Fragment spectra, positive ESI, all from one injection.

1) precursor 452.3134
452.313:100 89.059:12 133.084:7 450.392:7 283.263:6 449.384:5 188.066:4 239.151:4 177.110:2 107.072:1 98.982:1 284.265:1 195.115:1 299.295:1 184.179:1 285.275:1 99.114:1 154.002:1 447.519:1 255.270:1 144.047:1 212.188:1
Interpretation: Best ion formula, uncertain: C27H43NNaO3+. This ion alone may not settle the call. RT 458 s.
Annotated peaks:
  452.313 = C27H43NNaO3+ (precursor)
  299.295 = C19H39O2+ loss of C8H4NNaO
  285.275 = C18H37O2+ loss of C9H6NNaO
  283.263 = C18H35O2+ loss of C9H8NNaO
  195.115 = C15H15+
  188.066 = C9H11NNaO2+

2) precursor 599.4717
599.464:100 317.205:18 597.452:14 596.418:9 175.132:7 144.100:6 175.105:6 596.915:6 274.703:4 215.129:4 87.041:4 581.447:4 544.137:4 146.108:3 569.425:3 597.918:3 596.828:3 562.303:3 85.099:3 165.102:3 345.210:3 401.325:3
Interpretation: No annotation. RT 525 s.

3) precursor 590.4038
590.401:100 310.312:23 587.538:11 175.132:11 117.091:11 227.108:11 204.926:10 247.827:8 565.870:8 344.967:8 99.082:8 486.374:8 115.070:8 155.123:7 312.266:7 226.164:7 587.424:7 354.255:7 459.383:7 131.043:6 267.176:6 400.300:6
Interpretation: Best ion formula, uncertain: C32H57NNaO7+. This ion alone may not settle the call. RT 535 s.

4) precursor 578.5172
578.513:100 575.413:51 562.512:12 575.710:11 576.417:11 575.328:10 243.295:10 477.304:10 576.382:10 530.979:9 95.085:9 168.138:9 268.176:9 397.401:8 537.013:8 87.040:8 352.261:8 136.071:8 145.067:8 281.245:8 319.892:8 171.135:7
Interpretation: Best ion formula, uncertain: C36H68NO4+. This scan alone may not settle the call. RT 559 s.

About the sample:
Organism: Homo sapiens
Acquired on: maXis
Preparation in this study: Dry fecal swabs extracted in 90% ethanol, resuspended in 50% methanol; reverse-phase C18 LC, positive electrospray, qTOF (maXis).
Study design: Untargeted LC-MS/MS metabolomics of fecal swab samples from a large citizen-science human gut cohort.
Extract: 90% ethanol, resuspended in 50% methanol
Material: feces
Clinical group: unhealthy (not otherwise specified)
Data set: AmericanGut3K dataset
